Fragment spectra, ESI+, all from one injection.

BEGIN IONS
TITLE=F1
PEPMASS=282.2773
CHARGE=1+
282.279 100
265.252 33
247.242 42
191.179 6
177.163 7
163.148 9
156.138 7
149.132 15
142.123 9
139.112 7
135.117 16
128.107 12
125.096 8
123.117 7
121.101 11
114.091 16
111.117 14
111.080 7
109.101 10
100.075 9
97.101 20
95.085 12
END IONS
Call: A weak lead: FA 18:1 amide, C18H35NO, [M+H]+. RT 72.1 min.
Peak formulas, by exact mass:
m/z 95.085 C7H11+ loss of C11H25NO
m/z 97.101 C7H13+ loss of C11H23NO
m/z 100.075 C5H10NO+ loss of C13H26
m/z 109.101 C8H13+ loss of C10H23NO
m/z 111.080 C7H11O+ loss of C11H25N
m/z 111.117 C8H15+ loss of C10H21NO
m/z 114.091 C6H12NO+ loss of C12H24
m/z 121.101 C9H13+ loss of C9H23NO
m/z 123.117 C9H15+ loss of C9H21NO
m/z 125.096 C8H13O+ loss of C10H23N
m/z 128.107 C7H14NO+ loss of C11H22
m/z 135.117 C10H15+ loss of C8H21NO
m/z 139.112 C9H15O+ loss of C9H21N
m/z 142.123 C8H16NO+ loss of C10H20
m/z 149.132 C11H17+ loss of C7H19NO
m/z 156.138 C9H18NO+ loss of C9H18
m/z 247.242 C18H31+ loss of H2O + NH3
m/z 265.252 C18H33O+ loss of NH3
m/z 282.279 C18H36NO+ precursor

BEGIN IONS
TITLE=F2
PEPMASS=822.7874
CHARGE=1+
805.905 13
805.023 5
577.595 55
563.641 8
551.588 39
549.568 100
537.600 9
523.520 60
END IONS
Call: Tentative composition C52H104NO5+. This scan alone may not settle the call. RT 72.1 min.

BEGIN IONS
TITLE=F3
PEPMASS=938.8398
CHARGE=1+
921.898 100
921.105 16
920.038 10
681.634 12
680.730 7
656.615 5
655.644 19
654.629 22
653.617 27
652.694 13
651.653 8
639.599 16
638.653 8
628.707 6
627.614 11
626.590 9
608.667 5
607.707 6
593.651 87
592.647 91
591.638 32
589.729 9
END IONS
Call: Tentative composition C61H110NO5+. The selected precursor is its M+2 isotope peak. RT 72.2 min.

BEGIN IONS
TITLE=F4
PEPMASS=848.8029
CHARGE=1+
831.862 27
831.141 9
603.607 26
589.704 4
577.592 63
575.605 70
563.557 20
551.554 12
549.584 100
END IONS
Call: Tentative composition C54H106NO5+. RT 72.2 min.
Peak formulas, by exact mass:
m/z 577.592 C39H77O2+
m/z 603.607 C41H79O2+

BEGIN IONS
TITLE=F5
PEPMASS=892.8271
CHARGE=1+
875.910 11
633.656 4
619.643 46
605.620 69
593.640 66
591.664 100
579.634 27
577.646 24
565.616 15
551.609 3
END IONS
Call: Composition C56H110NO6+; not identified further. Likely class: Glycerolipids. This scan alone may not settle the call. RT 72.2 min.
Peak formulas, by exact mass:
m/z 605.620 C41H81O2+

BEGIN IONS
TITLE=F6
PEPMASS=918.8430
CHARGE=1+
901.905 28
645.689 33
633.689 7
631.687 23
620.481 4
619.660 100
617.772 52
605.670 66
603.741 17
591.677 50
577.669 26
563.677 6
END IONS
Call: Tentative composition C58H112NO6+. This scan alone may not settle the call. RT 72.2 min.

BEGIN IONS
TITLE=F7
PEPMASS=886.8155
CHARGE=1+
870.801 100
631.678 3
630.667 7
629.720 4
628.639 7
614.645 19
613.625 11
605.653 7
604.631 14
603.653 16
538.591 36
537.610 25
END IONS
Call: Tentative composition C57H108NO5+. This scan alone may not settle the call. RT 72.2 min.
Peak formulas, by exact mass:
m/z 538.591 C36H76NO+
m/z 628.639 C43H82NO+
m/z 870.801 C57H106O5+•

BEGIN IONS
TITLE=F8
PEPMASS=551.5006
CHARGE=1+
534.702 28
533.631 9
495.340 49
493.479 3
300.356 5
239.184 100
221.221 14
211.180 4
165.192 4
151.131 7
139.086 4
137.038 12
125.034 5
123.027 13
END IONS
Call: Composition C35H67O4+; not identified further. This scan alone may not settle the call. RT 72.3 min.

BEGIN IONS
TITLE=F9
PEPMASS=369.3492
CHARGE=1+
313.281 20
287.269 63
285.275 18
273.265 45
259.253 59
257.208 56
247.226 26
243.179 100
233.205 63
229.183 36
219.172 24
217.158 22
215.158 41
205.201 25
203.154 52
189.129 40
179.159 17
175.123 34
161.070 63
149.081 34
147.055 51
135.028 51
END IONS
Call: Composition C27H45+; not identified further. This scan alone may not settle the call. Some main peaks are unassigned, so the spectrum may be mixed. RT 72.3 min.

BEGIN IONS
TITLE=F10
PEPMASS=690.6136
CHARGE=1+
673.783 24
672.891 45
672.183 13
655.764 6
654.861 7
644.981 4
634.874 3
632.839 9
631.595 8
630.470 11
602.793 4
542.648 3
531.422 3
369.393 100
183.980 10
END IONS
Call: Tentative composition C47H80NO2+. This scan alone may not settle the call. RT 72.3 min.

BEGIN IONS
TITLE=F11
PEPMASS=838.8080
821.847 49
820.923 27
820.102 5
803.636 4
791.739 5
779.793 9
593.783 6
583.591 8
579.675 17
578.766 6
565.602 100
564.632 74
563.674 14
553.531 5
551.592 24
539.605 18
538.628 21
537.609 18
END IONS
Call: Tentative composition C53H106NO5+. The selected precursor is its M+2 isotope peak. RT 72.4 min.

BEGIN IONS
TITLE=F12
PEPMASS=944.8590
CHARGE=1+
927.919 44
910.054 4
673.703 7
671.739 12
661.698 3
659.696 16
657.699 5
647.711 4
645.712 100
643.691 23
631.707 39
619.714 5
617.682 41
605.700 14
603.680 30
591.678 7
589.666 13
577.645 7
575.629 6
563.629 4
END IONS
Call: Tentative composition C60H114NO6+. RT 72.4 min.
Peak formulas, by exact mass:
m/z 589.666 C42H85+
m/z 591.678 C42H87+
m/z 603.680 C43H87+
m/z 671.739 C48H95+

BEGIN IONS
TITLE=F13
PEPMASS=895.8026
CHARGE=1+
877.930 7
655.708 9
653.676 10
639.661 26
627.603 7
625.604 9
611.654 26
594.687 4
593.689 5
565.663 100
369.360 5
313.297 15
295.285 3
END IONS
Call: Composition C59H107O5+; not identified further. This scan alone may not settle the call. RT 72.4 min.

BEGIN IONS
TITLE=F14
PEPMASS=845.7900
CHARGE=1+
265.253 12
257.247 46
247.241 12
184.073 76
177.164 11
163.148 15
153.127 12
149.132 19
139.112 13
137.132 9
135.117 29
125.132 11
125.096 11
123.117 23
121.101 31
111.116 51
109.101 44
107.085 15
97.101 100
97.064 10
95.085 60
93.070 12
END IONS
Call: Low-mass fragments fit 163.148 C12H19+, 153.127 C10H17O+, 149.132 C11H17+, 139.112 C9H15O+, 137.132 C10H17+, 135.117 C10H15+, 125.132 C9H17+, 125.096 C8H13O+, 123.117 C9H15+, 121.101 C9H13+, 111.116 C8H15+, 109.101 C8H13+, 107.085 C8H11+, 97.101 C7H13+, 95.085 C7H11+, 93.070 C7H9+. RT 72.5 min.

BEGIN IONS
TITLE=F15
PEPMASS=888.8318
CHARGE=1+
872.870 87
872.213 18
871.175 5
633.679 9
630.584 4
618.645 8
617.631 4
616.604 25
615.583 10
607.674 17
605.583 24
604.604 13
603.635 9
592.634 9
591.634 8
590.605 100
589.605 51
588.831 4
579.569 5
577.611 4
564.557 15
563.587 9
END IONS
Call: Tentative composition C57H110NO5+. This scan alone may not settle the call. RT 72.5 min.

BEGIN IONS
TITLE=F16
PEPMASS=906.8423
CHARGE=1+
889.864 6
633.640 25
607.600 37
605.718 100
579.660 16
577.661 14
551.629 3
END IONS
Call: Tentative composition C57H112NO6+. RT 72.5 min.

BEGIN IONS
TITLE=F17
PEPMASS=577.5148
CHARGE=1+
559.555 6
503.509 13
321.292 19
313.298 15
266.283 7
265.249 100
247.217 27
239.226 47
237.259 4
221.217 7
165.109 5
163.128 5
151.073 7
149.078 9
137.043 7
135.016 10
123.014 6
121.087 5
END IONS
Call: Tentative composition C37H69O4+. This scan alone may not settle the call. RT 72.5 min.

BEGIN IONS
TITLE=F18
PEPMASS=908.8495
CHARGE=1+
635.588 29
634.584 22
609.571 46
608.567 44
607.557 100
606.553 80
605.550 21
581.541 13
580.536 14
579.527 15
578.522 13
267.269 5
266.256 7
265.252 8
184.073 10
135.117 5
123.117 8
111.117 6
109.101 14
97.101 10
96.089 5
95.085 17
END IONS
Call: Composition C57H112NO6+; not identified further. The selected precursor is its M+2 isotope peak. RT 72.5 min.

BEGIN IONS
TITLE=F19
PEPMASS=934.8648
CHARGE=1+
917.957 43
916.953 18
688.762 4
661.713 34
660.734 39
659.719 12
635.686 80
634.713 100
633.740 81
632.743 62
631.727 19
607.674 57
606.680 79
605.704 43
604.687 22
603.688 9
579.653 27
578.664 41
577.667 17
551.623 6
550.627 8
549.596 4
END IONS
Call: Tentative composition C59H114NO6+. The selected precursor is its M+2 isotope peak. RT 72.6 min.

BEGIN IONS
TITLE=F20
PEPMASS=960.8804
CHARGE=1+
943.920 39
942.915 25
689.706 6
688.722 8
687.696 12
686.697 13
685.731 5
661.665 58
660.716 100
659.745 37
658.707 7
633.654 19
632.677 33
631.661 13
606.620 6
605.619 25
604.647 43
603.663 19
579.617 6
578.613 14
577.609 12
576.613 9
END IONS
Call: Tentative composition C61H116NO6+. The selected precursor is its M+2 isotope peak. RT 72.6 min.

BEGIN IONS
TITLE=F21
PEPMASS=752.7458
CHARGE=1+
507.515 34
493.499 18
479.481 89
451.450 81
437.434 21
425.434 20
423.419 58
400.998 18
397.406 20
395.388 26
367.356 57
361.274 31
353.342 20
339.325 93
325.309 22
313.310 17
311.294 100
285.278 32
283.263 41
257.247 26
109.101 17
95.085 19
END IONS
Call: Tentative composition C48H98NO4+. RT 72.6 min.
Peak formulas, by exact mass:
m/z 95.085 C7H11+
m/z 109.101 C8H13+
m/z 257.247 C16H33O2+
m/z 283.263 C18H35O2+
m/z 285.278 C18H37O2+
m/z 311.294 C20H39O2+
m/z 313.310 C20H41O2+
m/z 325.309 C21H41O2+
m/z 339.325 C22H43O2+
m/z 353.342 C23H45O2+
m/z 367.356 C24H47O2+
m/z 395.388 C26H51O2+
m/z 423.419 C28H55O2+
m/z 425.434 C28H57O2+
m/z 437.434 C29H57O2+
m/z 451.450 C30H59O2+
m/z 479.481 C32H63O2+
m/z 493.499 C33H65O2+

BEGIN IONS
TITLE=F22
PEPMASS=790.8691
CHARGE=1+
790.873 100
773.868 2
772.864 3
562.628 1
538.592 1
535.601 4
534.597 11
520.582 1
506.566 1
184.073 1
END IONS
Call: [M+H]+ of C54H111NO; a weak lead is N,N-dioctadecyloctadecan-1-amine oxide, CCCCCCCCCCCCCCCCCC[N+]([O-])(CCCCCCCCCCCCCCCCCC)CCCCCCCCCCCCCCCCCC or something close to it. RT 72.7 min.
Peak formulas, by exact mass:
m/z 506.566 C35H72N+
m/z 520.582 C36H74N+
m/z 534.597 C37H76N+
m/z 538.592 C36H76NO+
m/z 562.628 C39H80N+
m/z 772.864 C54H110N+ loss of H2O
m/z 790.873 C54H112NO+ precursor
Chance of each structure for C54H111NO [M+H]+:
N,N-dioctadecyloctadecan-1-amine oxide, CCCCCCCCCCCCCCCCCC[N+]([O-])(CCCCCCCCCCCCCCCCCC)CCCCCCCCCCCCCCCCCC (0.60)
something else (0.40)

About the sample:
Organism or sample type: Homo sapiens
Instrument: LTQ Orbitrap Velos
Preparation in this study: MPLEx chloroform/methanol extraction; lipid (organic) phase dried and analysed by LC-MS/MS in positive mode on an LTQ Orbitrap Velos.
Material: Calu-3 2B4 cells
Treatment: MERS-CoV delta35 mutant infection
Method: lipidomics, positive mode
Time: 7 hours
Project: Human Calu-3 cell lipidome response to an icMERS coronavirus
